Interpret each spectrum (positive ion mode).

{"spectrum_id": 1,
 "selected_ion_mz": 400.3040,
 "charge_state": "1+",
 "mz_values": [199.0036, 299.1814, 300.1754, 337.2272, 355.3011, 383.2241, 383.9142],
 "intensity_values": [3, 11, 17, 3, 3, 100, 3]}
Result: Ion formula probably C22H42NO5+. A better scan would help confirm this. Much of the strong signal is not assigned to this ion. RT = 9.5 min

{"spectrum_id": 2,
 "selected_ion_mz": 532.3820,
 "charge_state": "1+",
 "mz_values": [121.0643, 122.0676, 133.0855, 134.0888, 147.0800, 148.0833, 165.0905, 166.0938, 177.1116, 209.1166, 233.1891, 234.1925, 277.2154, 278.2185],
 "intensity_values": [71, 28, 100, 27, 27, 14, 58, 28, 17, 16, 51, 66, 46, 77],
 "label": ["C8H9O+", "", "", "", "C10H11O+", "", "C10H13O2+", "", "", "C12H17O3+", "C16H25O+", "", "C18H29O2+", ""]}
Result: Tentatively CC(C)(C)CC(C)(C)c1ccc(OCCOCCOCCOCCOCCOCCOCCO)cc1 or a related isomer (C28H50O8, [M+NH4]+). Class: Benzene and substituted derivatives. RT = 10.2 min.
Ranked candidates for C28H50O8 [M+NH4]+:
CC(C)(C)CC(C)(C)c1ccc(OCCOCCOCCOCCOCCOCCOCCO)cc1, p=0.41
CCCCCC(C)(C)c1ccc(OCCOCCOCCOCCOCCOCCOCCO)cc1, p=0.03
not listed, p=0.56

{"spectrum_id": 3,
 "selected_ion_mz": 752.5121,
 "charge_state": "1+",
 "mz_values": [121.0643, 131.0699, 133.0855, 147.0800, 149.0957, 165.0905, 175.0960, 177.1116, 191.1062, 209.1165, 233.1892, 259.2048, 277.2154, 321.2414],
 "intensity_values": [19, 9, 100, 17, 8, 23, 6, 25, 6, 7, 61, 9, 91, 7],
 "label": ["C8H9O+", "C6H11O3+", "C6H13O3+", "C10H11O+", "C10H13O+", "C10H13O2+", "C8H15O4+", "C8H17O4+", "C12H15O2+", "C12H17O3+", "C16H25O+", "C18H27O+", "C18H29O2+", "C20H33O3+"]}
Result: Tentatively CC(C)(C)CC(C)(C)c1ccc(OCCOCCOCCOCCOCCOCCOCCOCCOCCOCCOCCOCCO)cc1 or a related isomer (C38H70O13, [M+NH4]+). RT = 10.2 min.
Ranked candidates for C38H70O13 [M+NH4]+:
CC(C)(C)CC(C)(C)c1ccc(OCCOCCOCCOCCOCCOCCOCCOCCOCCOCCOCCOCCO)cc1, p=0.25
CCCCCCCCc1ccc(OCCOCCOCCOCCOCCOCCOCCOCCOCCOCCOCCOCCO)cc1, p=0.17
not listed, p=0.58

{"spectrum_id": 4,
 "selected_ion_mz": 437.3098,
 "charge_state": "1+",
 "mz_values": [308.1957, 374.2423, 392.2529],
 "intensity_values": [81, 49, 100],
 "label": ["C16H26N3O3+", "C21H32N3O3+ (loss of C2H9NO)", "C21H34N3O4+ (loss of C2H7N)"]}
Result: Ion formula probably C23H41N4O4+. RT = 10.4 min

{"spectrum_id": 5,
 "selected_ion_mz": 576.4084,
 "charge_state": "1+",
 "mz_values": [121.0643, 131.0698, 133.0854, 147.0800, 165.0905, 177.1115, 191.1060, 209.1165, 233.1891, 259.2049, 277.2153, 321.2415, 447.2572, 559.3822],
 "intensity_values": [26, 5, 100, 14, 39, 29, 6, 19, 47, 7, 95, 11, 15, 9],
 "label": ["C8H9O+", "C6H11O3+", "C6H13O3+", "C10H11O+", "C10H13O2+", "C8H17O4+", "C12H15O2+", "C12H17O3+", "C16H25O+", "C18H27O+", "C18H29O2+", "", "C22H39O9+", "C30H55O9+ (loss of NH3)"]}
Result: [M+NH4]+ of C30H54O9; best candidate, uncertain: Anapoe-X-114, CC(C)(C)CC(C)(C)c1ccc(OCCOCCOCCOCCOCCOCCOCCOCCO)cc1. RT = 10.9 min.
Ranked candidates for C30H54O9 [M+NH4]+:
Anapoe-X-114, CC(C)(C)CC(C)(C)c1ccc(OCCOCCOCCOCCOCCOCCOCCOCCO)cc1, p=0.61
not listed, p=0.39

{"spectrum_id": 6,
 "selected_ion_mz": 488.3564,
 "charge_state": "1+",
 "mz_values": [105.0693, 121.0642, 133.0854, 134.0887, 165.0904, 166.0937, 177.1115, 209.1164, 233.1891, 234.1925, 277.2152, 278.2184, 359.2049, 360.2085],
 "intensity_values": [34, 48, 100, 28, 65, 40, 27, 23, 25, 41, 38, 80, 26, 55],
 "label": ["C8H9+", "C8H9O+", "", "", "C10H13O2+", "", "", "C12H17O3+", "C16H25O+", "", "", "", "C18H31O7+", ""]}
Result: Tentatively CC(C)(C)CC(C)(C)c1ccc(OCCOCCOCCOCCOCCOCCO)cc1 or a related isomer (C26H46O7, [M+NH4]+). Class: Benzene and substituted derivatives. RT = 11.1 min.
Ranked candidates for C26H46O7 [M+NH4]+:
CC(C)(C)CC(C)(C)c1ccc(OCCOCCOCCOCCOCCOCCO)cc1, p=0.40
not listed, p=0.60

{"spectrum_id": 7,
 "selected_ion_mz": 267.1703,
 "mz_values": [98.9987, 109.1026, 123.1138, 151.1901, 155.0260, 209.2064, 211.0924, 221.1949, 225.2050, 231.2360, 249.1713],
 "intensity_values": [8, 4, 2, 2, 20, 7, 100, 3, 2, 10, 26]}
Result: Ion formula probably C12H28O4P+. A better scan would help confirm this. Much of the strong signal is not assigned to this ion. RT = 11.2 min

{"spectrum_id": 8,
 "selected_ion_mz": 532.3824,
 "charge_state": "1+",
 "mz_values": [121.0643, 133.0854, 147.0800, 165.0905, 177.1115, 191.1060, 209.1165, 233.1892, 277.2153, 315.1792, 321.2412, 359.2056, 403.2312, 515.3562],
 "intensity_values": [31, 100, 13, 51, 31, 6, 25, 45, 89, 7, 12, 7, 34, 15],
 "label": ["C8H9O+", "", "C10H11O+", "C10H13O2+", "", "C12H15O2+", "C12H17O3+", "C16H25O+ from *CCOc1ccc(C(C)(C)CC(C)(C)C)cc1", "C18H29O2+ from *CCOCCOc1ccc(C(C)(C)CC(C)(C)C)cc1", "C16H27O6+", "", "C18H31O7+", "C20H35O8+ from *c1ccc(OCCOCCOCCOCCOCCOCCOCCO)cc1", "C28H51O8+ (loss of NH3)"]}
Result: [M+NH4]+ of C28H50O8, probably CC(C)(C)CC(C)(C)c1ccc(OCCOCCOCCOCCOCCOCCOCCO)cc1. RT = 11.4 min.
Ranked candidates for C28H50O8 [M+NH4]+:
CC(C)(C)CC(C)(C)c1ccc(OCCOCCOCCOCCOCCOCCOCCO)cc1, p=0.74
not listed, p=0.26

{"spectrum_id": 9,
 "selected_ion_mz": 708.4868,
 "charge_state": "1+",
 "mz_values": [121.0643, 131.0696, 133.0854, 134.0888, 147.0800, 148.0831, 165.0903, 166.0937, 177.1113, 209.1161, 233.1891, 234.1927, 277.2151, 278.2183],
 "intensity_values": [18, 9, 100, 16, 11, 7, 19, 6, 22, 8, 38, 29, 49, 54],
 "label": ["C8H9O+", "C6H11O3+", "C6H13O3+", "", "C10H11O+", "", "C10H13O2+", "", "C8H17O4+", "C12H17O3+", "C16H25O+", "", "C18H29O2+", ""]}
Result: Tentatively CCCCCCCCc1ccc(OCCOCCOCCOCCOCCOCCOCCOCCOCCOCCOCCO)cc1 or a related isomer (C36H66O12, [M+NH4]+). RT = 11.6 min.
Ranked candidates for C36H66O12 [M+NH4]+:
CCCCCCCCc1ccc(OCCOCCOCCOCCOCCOCCOCCOCCOCCOCCOCCO)cc1, p=0.21
Octoxynol-11, CC(C)(C)CC(C)(C)c1ccc(OCCOCCOCCOCCOCCOCCOCCOCCOCCOCCOCCO)cc1, p=0.19
not listed, p=0.60

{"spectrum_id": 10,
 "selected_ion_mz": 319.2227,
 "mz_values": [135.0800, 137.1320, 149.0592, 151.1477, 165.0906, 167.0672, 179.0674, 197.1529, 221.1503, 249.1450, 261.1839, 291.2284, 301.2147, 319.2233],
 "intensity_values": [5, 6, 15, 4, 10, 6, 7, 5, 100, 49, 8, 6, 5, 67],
 "label": ["C9H11O+", "C10H17+", "", "C11H19+", "C10H13O2+", "C7H12NaO3+", "C8H12NaO3+", "C12H21O2+", "C12H22NaO2+ (loss of C6H10O)", "C13H22NaO3+ (loss of C5H10)", "", "C17H32NaO2+ (loss of CO)", "", "C18H32NaO3+ (precursor)"]}
Result: Ion formula probably C18H32NaO3+. A better scan would help confirm this. RT = 11.8 min

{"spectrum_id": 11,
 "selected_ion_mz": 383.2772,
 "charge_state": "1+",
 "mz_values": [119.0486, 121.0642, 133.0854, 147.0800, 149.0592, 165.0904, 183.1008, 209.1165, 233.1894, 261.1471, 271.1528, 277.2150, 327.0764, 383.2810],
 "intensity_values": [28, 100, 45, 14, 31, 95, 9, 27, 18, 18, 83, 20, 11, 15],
 "label": ["C8H7O+", "C8H9O+", "", "C10H11O+", "C9H9O2+", "C10H13O2+", "C10H15O3+", "C12H17O3+", "C16H25O+ from *CCOc1ccc(C(C)(C)CC(C)(C)C)cc1", "", "C14H23O5+ from *c1ccc(OCCOCCOCCOCCO)cc1", "C18H29O2+ from *CCOCCOc1ccc(C(C)(C)CC(C)(C)C)cc1", "", "C22H39O5+ (precursor)"]}
Result: [M+H]+ of C22H38O5, probably Triton X-45(n=4), CC(C)(C)CC(C)(C)c1ccc(OCCOCCOCCOCCO)cc1. RT = 12.0 min.
Ranked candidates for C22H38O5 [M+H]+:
Triton X-45(n=4), CC(C)(C)CC(C)(C)c1ccc(OCCOCCOCCOCCO)cc1, p=0.75
not listed, p=0.25

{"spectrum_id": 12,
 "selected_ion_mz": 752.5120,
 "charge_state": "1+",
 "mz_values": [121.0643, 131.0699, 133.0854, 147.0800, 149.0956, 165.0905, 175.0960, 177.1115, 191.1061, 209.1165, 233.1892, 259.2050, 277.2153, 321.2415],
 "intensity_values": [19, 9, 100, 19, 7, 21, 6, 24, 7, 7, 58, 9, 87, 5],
 "label": ["C8H9O+", "C6H11O3+", "C6H13O3+", "C10H11O+", "C10H13O+", "C10H13O2+", "C8H15O4+", "C8H17O4+", "C12H15O2+", "C12H17O3+", "C16H25O+", "C18H27O+", "C18H29O2+", "C20H33O3+"]}
Result: Tentatively CC(C)(C)CC(C)(C)c1ccc(OCCOCCOCCOCCOCCOCCOCCOCCOCCOCCOCCOCCO)cc1 or a related isomer (C38H70O13, [M+NH4]+). RT = 12.3 min.
Ranked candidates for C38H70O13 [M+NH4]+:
CC(C)(C)CC(C)(C)c1ccc(OCCOCCOCCOCCOCCOCCOCCOCCOCCOCCOCCOCCO)cc1, p=0.25
CCCCCCCCc1ccc(OCCOCCOCCOCCOCCOCCOCCOCCOCCOCCOCCOCCO)cc1, p=0.17
not listed, p=0.58

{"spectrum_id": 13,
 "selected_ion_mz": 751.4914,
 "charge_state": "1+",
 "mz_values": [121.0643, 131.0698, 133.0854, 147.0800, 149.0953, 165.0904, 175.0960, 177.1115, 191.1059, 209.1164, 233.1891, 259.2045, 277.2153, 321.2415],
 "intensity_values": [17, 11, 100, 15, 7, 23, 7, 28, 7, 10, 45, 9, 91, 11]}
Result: Small ions: 149.0953 C10H13O+, 133.0854 C6H13O3+, 131.0698 C6H11O3+, 121.0643 C8H9O+. Commonly read as 133.0854 (polyethylene glycol unit), though other structures fit. Tentative formulas, best first: C37H71N2O13+, score 0.32. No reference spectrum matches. RT = 12.5 min

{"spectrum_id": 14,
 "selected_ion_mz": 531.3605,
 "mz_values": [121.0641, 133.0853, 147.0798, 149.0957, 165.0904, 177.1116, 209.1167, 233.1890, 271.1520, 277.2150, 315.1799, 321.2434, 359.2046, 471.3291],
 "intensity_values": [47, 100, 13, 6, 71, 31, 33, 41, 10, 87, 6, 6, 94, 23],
 "label": ["C8H9O+", "", "C10H11O+", "C10H13O+", "C10H13O2+", "", "C12H17O3+", "C16H25O+", "", "C18H29O2+", "C16H27O6+", "", "C18H31O7+", "C26H47O7+ (loss of CH4N2O)"]}
Result: Ion formula probably C27H51N2O8+. RT = 12.6 min.
Ranked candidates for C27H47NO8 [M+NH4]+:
CC(C)(C)CC(C)(C)c1ccc(OCCOCCOCCOCCOCCOCCOC(N)=O)cc1 (in silico), p=0.20
not listed, p=0.80

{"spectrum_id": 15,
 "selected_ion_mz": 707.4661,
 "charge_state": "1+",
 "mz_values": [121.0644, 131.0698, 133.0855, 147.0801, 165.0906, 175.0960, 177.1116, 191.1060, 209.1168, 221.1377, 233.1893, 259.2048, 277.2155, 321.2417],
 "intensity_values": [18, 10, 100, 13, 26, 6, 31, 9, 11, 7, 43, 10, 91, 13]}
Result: Small ions: 165.0906 C10H13O2+, 133.0855 C6H13O3+, 131.0698 C6H11O3+, 121.0644 C8H9O+. Commonly read as 133.0855 (polyethylene glycol unit), though other structures fit. Tentative formulas, best first: C35H67N2O12+, score 0.36. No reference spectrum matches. RT = 12.7 min

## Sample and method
Species: Homo sapiens
Mass spectrometer: LTQ Orbitrap Velos
Study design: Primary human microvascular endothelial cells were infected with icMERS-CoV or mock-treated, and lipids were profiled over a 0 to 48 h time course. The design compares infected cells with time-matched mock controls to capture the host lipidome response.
Treatment: icMERS-CoV infection
Material: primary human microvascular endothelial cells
Extract: MPLEx chloroform phase (lipids)
Method: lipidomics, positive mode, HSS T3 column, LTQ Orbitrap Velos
Time: 24 h
Dataset: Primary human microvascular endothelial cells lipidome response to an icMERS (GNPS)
